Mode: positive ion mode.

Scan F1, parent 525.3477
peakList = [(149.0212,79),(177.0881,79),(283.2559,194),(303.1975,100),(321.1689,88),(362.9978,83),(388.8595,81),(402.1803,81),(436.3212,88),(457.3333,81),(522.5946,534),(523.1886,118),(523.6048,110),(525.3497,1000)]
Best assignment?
Unknown. RT = 6.9 min

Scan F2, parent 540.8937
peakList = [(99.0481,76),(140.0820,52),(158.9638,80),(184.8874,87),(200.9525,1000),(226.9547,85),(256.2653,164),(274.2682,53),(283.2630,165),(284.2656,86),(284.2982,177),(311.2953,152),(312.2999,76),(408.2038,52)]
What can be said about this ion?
Reads as inorganic or metal-containing ion. A better scan would help confirm this. Estimated probability 0.69. RT = 6.8 min

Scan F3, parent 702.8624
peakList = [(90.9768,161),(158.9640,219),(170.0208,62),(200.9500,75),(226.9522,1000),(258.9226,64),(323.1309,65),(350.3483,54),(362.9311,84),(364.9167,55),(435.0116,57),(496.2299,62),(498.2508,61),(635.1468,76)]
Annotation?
Reads as salt cluster ion (C7H14O21P2Na9+). A better scan would help confirm this. Estimated probability 0.74. RT = 6.9 min

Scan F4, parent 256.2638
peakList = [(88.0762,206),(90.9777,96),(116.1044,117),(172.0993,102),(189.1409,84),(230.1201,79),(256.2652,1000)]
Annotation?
Ion C16H34NO+, likely [M+H]+ of C16H33NO; structure open. RT = 6.9 min

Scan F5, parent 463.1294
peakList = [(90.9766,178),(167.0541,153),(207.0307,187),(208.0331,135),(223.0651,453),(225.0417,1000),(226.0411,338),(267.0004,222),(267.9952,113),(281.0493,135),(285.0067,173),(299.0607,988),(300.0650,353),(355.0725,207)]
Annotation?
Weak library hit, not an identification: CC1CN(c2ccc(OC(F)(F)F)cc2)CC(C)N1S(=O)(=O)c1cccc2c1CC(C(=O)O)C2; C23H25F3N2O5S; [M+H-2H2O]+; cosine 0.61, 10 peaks. RT = 6.8 min

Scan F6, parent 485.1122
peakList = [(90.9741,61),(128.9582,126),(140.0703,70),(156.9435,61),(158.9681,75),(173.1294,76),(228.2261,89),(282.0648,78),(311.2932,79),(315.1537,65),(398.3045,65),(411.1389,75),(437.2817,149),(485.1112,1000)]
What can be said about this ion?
Tentative composition C23H21F3N2NaO3S+. This ion alone may not settle the call. RT = 6.8 min

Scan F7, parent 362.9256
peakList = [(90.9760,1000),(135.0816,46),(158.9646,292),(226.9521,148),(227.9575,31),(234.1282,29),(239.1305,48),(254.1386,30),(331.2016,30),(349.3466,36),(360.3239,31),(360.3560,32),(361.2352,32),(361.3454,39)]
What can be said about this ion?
Reads as inorganic or metal-containing ion. Estimated probability 0.80. RT = 6.8 min

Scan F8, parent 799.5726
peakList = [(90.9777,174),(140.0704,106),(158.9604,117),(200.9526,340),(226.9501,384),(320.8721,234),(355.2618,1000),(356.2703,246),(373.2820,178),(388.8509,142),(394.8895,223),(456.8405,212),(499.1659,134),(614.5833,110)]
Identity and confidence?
Tentative composition C48H79O9+. A better scan would help confirm this. Much of the strong signal is not assigned to this ion. RT = 6.9 min

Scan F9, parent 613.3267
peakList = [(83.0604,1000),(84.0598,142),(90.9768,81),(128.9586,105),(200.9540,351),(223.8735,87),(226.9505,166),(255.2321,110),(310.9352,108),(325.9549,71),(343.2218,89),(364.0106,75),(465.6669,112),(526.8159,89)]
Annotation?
Tentative composition C34H37N12+. A better scan would help confirm this. Much of the strong signal is not assigned to this ion. RT = 6.9 min

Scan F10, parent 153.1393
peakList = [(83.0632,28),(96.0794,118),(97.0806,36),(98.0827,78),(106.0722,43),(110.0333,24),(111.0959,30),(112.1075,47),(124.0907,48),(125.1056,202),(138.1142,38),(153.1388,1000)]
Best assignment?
Ion formula C9H17N2+; adduct and structure open. A better scan would help confirm this. RT = 6.8 min

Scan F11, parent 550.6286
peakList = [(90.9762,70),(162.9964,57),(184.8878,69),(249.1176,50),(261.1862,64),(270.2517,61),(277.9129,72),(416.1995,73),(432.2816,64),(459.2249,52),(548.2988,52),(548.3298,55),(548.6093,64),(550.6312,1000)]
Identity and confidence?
Tentative composition C38H80N+. RT = 6.8 min

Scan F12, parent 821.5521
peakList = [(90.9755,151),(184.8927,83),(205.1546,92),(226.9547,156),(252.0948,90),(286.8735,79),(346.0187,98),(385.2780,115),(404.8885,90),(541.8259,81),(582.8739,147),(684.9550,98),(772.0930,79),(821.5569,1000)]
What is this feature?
Tentative composition C48H78NaO9+. This ion alone may not settle the call. RT = 6.9 min

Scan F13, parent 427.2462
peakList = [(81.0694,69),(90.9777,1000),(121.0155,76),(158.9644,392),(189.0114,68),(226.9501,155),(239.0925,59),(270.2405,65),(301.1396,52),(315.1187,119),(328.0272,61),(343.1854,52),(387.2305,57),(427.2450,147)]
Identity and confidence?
Tentative composition C24H36NaO5+. A better scan would help confirm this. RT = 6.9 min

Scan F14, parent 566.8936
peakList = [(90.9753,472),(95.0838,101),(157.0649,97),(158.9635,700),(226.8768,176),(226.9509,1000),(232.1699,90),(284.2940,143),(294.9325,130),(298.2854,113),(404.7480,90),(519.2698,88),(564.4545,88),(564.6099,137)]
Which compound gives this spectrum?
Reads as inorganic or metal-containing ion. A better scan would help confirm this. Estimated probability 0.74. RT = 6.9 min

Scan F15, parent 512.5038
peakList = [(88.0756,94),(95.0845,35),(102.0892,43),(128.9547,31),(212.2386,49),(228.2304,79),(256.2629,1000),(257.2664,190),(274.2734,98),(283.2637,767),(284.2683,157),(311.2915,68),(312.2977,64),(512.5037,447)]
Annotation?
Ion formula C32H66NO3+; adduct and structure open. A better scan would help confirm this. Estimated probability 0.96. RT = 6.8 min.
Assigned peaks: 88.0756 = C4H10NO+; 256.2629 = C16H34NO+; 274.2734 = C16H36NO2+; 283.2637 = C18H35O2+; 512.5037 = precursor

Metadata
Source given for the study: multiple bacteria species
Instrument: maXis
Preparation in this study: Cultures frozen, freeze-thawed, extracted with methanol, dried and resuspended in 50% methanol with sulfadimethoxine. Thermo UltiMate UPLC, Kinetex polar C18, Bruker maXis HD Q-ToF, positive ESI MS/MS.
Time: 72 h anaerobic incubation
Method: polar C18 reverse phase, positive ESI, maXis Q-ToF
Extract: methanol
Strain: Lachnospiraceae sp. ICM7
Medium: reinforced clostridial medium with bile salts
Material: bacterial culture
Dataset: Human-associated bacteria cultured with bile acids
